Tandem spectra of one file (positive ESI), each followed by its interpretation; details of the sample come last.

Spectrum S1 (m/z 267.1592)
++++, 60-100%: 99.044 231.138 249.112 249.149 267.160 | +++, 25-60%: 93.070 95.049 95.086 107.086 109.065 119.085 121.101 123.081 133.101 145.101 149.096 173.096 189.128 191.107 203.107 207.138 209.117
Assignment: The ion is C15H23O4+. A better scan would help confirm this. Estimated probability 0.97. Observed at 7.0 min.
Structure candidates, most likely first: CC1=COC2OC3(C)CCC4C(C)CCC1C24OO3 as [M+H]+ 0.06 | Dihydroartemisinin, CC1CCC2C(C)C(O)OC3OC4(C)CCC1C32OO4 as [M+H-H2O]+ 0.05 | not listed 0.89
Peaks: m/z 93.070 C7H9+ | m/z 95.049 C6H7O+ | m/z 95.086 C7H11+ | m/z 99.044 C5H7O2+ | m/z 107.086 C8H11+ | m/z 109.065 C7H9O+ | m/z 119.085 C9H11+ | m/z 121.101 C9H13+ | m/z 123.081 C8H11O+ | m/z 133.101 C10H13+ | m/z 145.101 C11H13+ | m/z 149.096 C10H13O+ | m/z 173.096 C12H13O+ loss of C3H10O3 | m/z 189.128 C13H17O+ loss of C2H6O3 | m/z 191.107 C12H15O2+ loss of C3H8O2 | m/z 203.107 C13H15O2+ loss of C2H8O2 | m/z 207.138 C13H19O2+ loss of C2H4O2 | m/z 209.117 C12H17O3+ loss of C3H6O | m/z 231.138 C15H19O2+ loss of 2 H2O | m/z 249.149 C15H21O3+ loss of H2O | m/z 267.160 C15H23O4+ precursor

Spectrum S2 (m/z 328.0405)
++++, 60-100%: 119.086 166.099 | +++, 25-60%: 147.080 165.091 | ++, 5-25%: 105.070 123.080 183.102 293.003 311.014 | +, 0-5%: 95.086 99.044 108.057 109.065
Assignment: Losses from the precursor: H2O + NH3 to 293.003. Small ions: 123.080 C8H11O+, 119.086 C9H11+, 105.070 C8H9+. Candidate ion formulas, none certain: C14H15ClNO4S+ (score 0.46, explains 98%). Observed at 7.0 min.

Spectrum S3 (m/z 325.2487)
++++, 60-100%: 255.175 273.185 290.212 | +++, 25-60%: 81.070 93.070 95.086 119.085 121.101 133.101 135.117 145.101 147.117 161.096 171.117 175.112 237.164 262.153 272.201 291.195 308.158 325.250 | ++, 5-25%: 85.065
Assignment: Ion C18H33N2O3+, likely [M+H]+ of C18H32N2O3; structure open. A better scan would help confirm this. Estimated probability 0.86. Observed at 7.0 min.
Peaks: m/z 81.070 C6H9+ | m/z 85.065 C5H9O+ | m/z 93.070 C7H9+ | m/z 95.086 C7H11+ | m/z 119.085 C9H11+ | m/z 121.101 C9H13+ | m/z 133.101 C10H13+ | m/z 135.117 C10H15+ | m/z 145.101 C11H13+ | m/z 147.117 C11H15+ | m/z 161.096 C11H13O+ | m/z 171.117 C13H15+ | m/z 175.112 C12H15O+ | m/z 272.201 C18H26NO+ loss of 2 H2O + NH3 | m/z 290.212 C18H28NO2+ loss of H2O + NH3 | m/z 325.250 C18H33N2O3+ precursor

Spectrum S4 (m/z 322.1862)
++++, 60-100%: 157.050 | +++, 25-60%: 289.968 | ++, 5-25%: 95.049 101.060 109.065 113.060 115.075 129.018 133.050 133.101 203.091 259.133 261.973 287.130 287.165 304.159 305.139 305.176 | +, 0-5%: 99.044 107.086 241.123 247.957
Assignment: Ion C14H28NO7+, likely [M+NH4]+ of C14H24O7; structure open. Estimated probability 0.87. Observed at 7.0 min.
Peaks: m/z 95.049 C6H7O+ | m/z 99.044 C5H7O2+ | m/z 101.060 C5H9O2+ | m/z 107.086 C8H11+ | m/z 109.065 C7H9O+ | m/z 113.060 C6H9O2+ | m/z 115.075 C6H11O2+ | m/z 129.018 C5H5O4+ | m/z 133.050 C5H9O4+ | m/z 133.101 C10H13+ | m/z 157.050 C7H9O4+ | m/z 203.091 C9H15O5+

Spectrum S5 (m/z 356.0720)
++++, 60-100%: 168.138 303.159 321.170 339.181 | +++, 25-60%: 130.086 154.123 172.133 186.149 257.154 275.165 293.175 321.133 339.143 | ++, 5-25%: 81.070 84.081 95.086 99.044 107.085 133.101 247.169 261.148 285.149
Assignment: Small ions: 154.123 C9H16NO+, 133.101 C10H13+, 130.086 C6H12NO2+, 107.085 C8H11+, 99.044 C5H7O2+, 95.086 C7H11+, 84.081 C5H10N+, 81.070 C6H9+. Observed at 7.0 min.

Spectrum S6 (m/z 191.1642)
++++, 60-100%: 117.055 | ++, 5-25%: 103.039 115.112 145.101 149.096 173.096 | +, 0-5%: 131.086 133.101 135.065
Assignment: Tentative composition C10H23O3+. This ion alone may not settle the call. Some main peaks are unassigned, so the spectrum may be mixed. Observed at 7.1 min.

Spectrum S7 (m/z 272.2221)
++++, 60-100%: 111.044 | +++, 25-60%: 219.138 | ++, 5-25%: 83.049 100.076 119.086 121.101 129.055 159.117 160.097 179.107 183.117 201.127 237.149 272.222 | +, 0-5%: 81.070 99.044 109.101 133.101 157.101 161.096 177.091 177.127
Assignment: Ion C15H30NO3+, likely [M+H]+ of C15H29NO3; structure open. Estimated probability 0.84. Observed at 7.1 min.
Peaks: m/z 81.070 C6H9+ | m/z 83.049 C5H7O+ | m/z 100.076 C5H10NO+ | m/z 109.101 C8H13+ | m/z 111.044 C6H7O2+ | m/z 119.086 C9H11+ | m/z 121.101 C9H13+ | m/z 129.055 C6H9O3+ | m/z 133.101 C10H13+ | m/z 159.117 C12H15+ | m/z 160.097 C7H14NO3+ | m/z 177.127 C12H17O+ loss of C3H13NO2 | m/z 272.222 C15H30NO3+ precursor

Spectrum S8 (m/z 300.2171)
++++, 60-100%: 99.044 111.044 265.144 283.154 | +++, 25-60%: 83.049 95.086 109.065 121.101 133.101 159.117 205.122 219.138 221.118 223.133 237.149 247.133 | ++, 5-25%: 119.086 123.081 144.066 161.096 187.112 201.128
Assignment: Tentative composition C16H30NO4+. A better scan would help confirm this. Estimated probability 0.70. Observed at 7.1 min.
Peaks: m/z 83.049 C5H7O+ | m/z 95.086 C7H11+ | m/z 99.044 C5H7O2+ | m/z 109.065 C7H9O+ | m/z 111.044 C6H7O2+ | m/z 119.086 C9H11+ | m/z 121.101 C9H13+ | m/z 123.081 C8H11O+ | m/z 133.101 C10H13+ | m/z 159.117 C12H15+ | m/z 161.096 C11H13O+ | m/z 187.112 C13H15O+ | m/z 201.128 C14H17O+ loss of C2H13NO3 | m/z 205.122 C13H17O2+ loss of C3H13NO2 | m/z 219.138 C14H19O2+ loss of C2H11NO2 | m/z 223.133 C13H19O3+ loss of C3H11NO | m/z 237.149 C14H21O3+ loss of C2H9NO

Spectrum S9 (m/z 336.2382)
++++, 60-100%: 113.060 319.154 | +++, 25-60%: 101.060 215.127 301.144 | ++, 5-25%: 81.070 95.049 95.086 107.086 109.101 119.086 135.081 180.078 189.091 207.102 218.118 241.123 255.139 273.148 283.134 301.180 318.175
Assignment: Tentative composition C16H34NO6+. A better scan would help confirm this. Some main peaks are unassigned, so the spectrum may be mixed. Observed at 7.1 min.

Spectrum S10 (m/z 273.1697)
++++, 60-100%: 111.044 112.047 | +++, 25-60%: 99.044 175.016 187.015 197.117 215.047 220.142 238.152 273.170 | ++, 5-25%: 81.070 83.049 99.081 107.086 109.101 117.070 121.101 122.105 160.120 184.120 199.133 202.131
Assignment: Tentative composition C14H25O5+. This ion alone may not settle the call. Some main peaks are unassigned, so the spectrum may be mixed. Observed at 7.1 min.

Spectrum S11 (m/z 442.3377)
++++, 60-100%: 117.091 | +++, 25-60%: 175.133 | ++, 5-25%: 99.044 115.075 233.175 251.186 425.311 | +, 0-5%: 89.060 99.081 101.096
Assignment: [M+NH4]+ of C21H44O8, probably PPG (7), CC(O)COC(C)COC(C)COC(C)COC(C)COC(C)COC(C)CO. Class: Organooxygen compounds. Estimated probability 0.76. Observed at 7.2 min.
Structure candidates for C21H44O8 [M+NH4]+, most likely first: PPG (7), CC(O)COC(C)COC(C)COC(C)COC(C)COC(C)COC(C)CO 0.76 | CC(O)COCC(C)OCC(C)OCC(C)OCC(C)OCC(C)OCC(C)O 0.04 | not listed 0.20
Peaks: m/z 99.044 C5H7O2+ | m/z 99.081 C6H11O+ | m/z 115.075 C6H11O2+ | m/z 117.091 C6H13O2+ | m/z 175.133 C9H19O3+ | m/z 233.175 C12H25O4+ | m/z 251.186 C12H27O5+ | m/z 425.311 C21H45O8+ loss of NH3

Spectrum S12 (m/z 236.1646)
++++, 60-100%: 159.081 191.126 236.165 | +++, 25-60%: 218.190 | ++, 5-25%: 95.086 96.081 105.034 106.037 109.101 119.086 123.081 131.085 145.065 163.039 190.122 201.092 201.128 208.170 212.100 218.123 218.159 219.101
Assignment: The ion is C14H22NO2+. Observed at 7.2 min.

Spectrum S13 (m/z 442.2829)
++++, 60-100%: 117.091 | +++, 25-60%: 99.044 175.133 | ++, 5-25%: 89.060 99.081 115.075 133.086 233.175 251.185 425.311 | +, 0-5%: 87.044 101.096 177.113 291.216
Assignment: Small ions: 133.086 C6H13O3+, 117.091 C6H13O2+, 115.075 C6H11O2+, 99.081 C6H11O+, 99.044 C5H7O2+, 89.060 C4H9O2+. Observed at 7.2 min.

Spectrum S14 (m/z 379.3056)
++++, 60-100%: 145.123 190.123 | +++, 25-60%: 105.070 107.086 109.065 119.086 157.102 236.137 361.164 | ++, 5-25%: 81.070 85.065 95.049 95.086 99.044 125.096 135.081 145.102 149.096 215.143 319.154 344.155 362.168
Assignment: Tentative composition C20H43O6+. The call may need more than this one scan. Estimated probability 0.69. Observed at 7.3 min.
Structure candidates for C20H42O6 [M+H]+, most likely first: 2-[2-[2-[2-(2-decoxyethoxy)ethoxy]ethoxy]ethoxy]ethanol, CCCCCCCCCCOCCOCCOCCOCCOCCO 0.24 | not listed 0.76
Peaks: m/z 81.070 C6H9+ | m/z 85.065 C5H9O+ | m/z 95.049 C6H7O+ | m/z 95.086 C7H11+ | m/z 99.044 C5H7O2+ | m/z 105.070 C8H9+ | m/z 107.086 C8H11+ | m/z 109.065 C7H9O+ | m/z 119.086 C9H11+ | m/z 125.096 C8H13O+ | m/z 135.081 C9H11O+ | m/z 145.102 C11H13+ | m/z 145.123 C8H17O2+ | m/z 149.096 C10H13O+ | m/z 157.102 C12H13+

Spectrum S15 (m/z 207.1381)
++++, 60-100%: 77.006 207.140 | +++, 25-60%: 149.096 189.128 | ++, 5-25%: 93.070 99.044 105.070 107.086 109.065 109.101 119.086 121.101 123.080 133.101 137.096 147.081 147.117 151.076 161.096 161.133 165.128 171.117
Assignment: Losses from the precursor: H2O to 189.128, C2H2O to 165.128, CH2O2 to 161.133, C2H4O2 to 147.117. Small ions: 165.128 C11H17O+, 161.133 C12H17+, 151.076 C9H11O2+, 149.096 C10H13O+, 147.117 C11H15+, 137.096 C9H13O+, 133.101 C10H13+, 123.080 C8H11O+, 121.101 C9H13+, 119.086 C9H11+, 109.101 C8H13+, 109.065 C7H9O+, 107.086 C8H11+, 105.070 C8H9+, 99.044 C5H7O2+, 93.070 C7H9+. Observed at 7.3 min.

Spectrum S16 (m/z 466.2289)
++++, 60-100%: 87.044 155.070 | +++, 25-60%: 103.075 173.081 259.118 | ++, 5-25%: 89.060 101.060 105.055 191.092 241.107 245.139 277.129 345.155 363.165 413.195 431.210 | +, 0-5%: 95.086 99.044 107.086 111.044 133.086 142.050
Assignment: [M+NH4]+ of C20H32O11; a weak lead is CC(O)CC(=O)OC(C)CC(=O)OC(C)CC(=O)OC(C)CC(=O)OC(C)CC(=O)O or something close to it. Estimated probability 0.50. Observed at 7.4 min.
Structure candidates for C20H32O11 [M+NH4]+, most likely first: CC(O)CC(=O)OC(C)CC(=O)OC(C)CC(=O)OC(C)CC(=O)OC(C)CC(=O)O 0.27 | not listed 0.73
Peaks: m/z 87.044 C4H7O2+ | m/z 89.060 C4H9O2+ | m/z 101.060 C5H9O2+ | m/z 103.075 C5H11O2+ | m/z 105.055 C4H9O3+ | m/z 155.070 C8H11O3+ | m/z 173.081 C8H13O4+ | m/z 191.092 C8H15O5+ | m/z 241.107 C12H17O5+ | m/z 245.139 C12H21O5+ | m/z 259.118 C12H19O6+ | m/z 277.129 C12H21O7+ | m/z 345.155 C16H25O8+ | m/z 363.165 C16H27O9+

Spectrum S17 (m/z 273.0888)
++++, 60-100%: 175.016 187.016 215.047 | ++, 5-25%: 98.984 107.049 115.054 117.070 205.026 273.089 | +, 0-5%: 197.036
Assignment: Tentative composition C12H18O5P+. Estimated probability 0.78. Observed at 7.4 min.
Peaks: m/z 98.984 H4O4P+ | m/z 107.049 C7H7O+ | m/z 115.054 C9H7+ | m/z 117.070 C9H9+ | m/z 175.016 C6H8O4P+ loss of C6H10O | m/z 187.016 C7H8O4P+ loss of C5H10O | m/z 197.036 C9H10O3P+ loss of C3H8O2 | m/z 205.026 C7H10O5P+ loss of C5H8 | m/z 215.047 C9H12O4P+ loss of C3H6O | m/z 273.089 C12H18O5P+ precursor

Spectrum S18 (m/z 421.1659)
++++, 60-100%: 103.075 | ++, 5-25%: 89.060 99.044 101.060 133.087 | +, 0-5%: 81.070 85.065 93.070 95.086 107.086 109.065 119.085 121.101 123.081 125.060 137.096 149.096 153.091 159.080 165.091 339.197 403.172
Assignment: Small ions: 103.075 C5H11O2+, 101.060 C5H9O2+, 99.044 C5H7O2+, 89.060 C4H9O2+. Candidate ion formulas, none certain: C26H21N4O2+ (score 0.46, explains 87%); C25H25O6+ (score 0.10, explains 87%). Observed at 7.4 min.

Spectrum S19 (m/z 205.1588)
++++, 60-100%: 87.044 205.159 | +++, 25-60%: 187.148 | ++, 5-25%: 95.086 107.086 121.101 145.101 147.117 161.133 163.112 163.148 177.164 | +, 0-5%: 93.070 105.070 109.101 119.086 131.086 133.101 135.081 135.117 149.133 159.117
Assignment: The ion is C14H21O+. Estimated probability 1.00. Observed at 7.4 min.
Peaks: m/z 93.070 C7H9+ | m/z 95.086 C7H11+ | m/z 105.070 C8H9+ | m/z 107.086 C8H11+ loss of C6H10O | m/z 109.101 C8H13+ loss of C6H8O | m/z 121.101 C9H13+ loss of C5H8O | m/z 133.101 C10H13+ loss of C4H8O | m/z 135.081 C9H11O+ loss of C5H10 | m/z 135.117 C10H15+ loss of C4H6O | m/z 145.101 C11H13+ loss of C3H8O | m/z 147.117 C11H15+ loss of C3H6O | m/z 149.133 C11H17+ loss of C3H4O | m/z 159.117 C12H15+ loss of C2H6O | m/z 161.133 C12H17+ loss of C2H4O | m/z 163.112 C11H15O+ loss of C3H6 | m/z 163.148 C12H19+ loss of C2H2O | m/z 177.164 C13H21+ loss of CO | m/z 187.148 C14H19+ loss of H2O | m/z 205.159 C14H21O+ precursor

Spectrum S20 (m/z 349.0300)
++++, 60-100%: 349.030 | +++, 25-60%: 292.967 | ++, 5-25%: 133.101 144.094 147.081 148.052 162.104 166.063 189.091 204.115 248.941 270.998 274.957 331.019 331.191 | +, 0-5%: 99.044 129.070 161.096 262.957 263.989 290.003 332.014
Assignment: Losses from the precursor: H2O to 331.019, C4H8 to 292.967. Small ions: 133.101 C10H13+, 129.070 C10H9+, 99.044 C5H7O2+. Candidate ion formulas, none certain: C17H14ClO4S+ (score 0.23, explains 84%). Observed at 7.4 min.

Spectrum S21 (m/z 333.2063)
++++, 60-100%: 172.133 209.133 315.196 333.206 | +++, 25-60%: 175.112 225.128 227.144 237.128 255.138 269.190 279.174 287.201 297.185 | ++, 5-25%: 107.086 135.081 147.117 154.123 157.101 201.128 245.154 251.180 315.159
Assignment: The ion is C20H29O4+. Estimated probability 1.00. Observed at 7.4 min.
Peaks: m/z 107.086 C8H11+ | m/z 135.081 C9H11O+ | m/z 147.117 C11H15+ | m/z 157.101 C12H13+ | m/z 175.112 C12H15O+ | m/z 201.128 C14H17O+ | m/z 227.144 C16H19O+ | m/z 237.128 C17H17O+ loss of C3H12O3 | m/z 245.154 C16H21O2+ loss of C4H8O2 | m/z 251.180 C19H23+ loss of CH6O4 | m/z 255.138 C17H19O2+ loss of C3H10O2 | m/z 269.190 C19H25O+ loss of CH2O2 + H2O | m/z 279.174 C20H23O+ loss of 3 H2O | m/z 287.201 C19H27O2+ loss of CH2O2 | m/z 297.185 C20H25O2+ loss of 2 H2O | m/z 315.196 C20H27O3+ loss of H2O | m/z 333.206 C20H29O4+ precursor

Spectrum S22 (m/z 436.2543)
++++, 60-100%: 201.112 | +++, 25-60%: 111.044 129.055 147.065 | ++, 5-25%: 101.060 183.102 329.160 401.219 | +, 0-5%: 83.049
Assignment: [M+NH4]+ of C20H34O9; best candidate, uncertain: (AA-BD)2 linear, O=C(O)CCCCC(=O)OCCCCOC(=O)CCCCC(=O)OCCCCO. Class: Hydroxy acids and derivatives. Estimated probability 0.63. Observed at 7.5 min.
Structure candidates for C20H34O9 [M+NH4]+, most likely first: (AA-BD)2 linear, O=C(O)CCCCC(=O)OCCCCOC(=O)CCCCC(=O)OCCCCO 0.63 | not listed 0.37
Peaks: m/z 101.060 C5H9O2+ | m/z 111.044 C6H7O2+ | m/z 129.055 C6H9O3+ | m/z 147.065 C6H11O4+ | m/z 183.102 C10H15O3+ | m/z 201.112 C10H17O4+

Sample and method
Source given for the study: environmental samples
Mass spectrometer: Q Exactive
Study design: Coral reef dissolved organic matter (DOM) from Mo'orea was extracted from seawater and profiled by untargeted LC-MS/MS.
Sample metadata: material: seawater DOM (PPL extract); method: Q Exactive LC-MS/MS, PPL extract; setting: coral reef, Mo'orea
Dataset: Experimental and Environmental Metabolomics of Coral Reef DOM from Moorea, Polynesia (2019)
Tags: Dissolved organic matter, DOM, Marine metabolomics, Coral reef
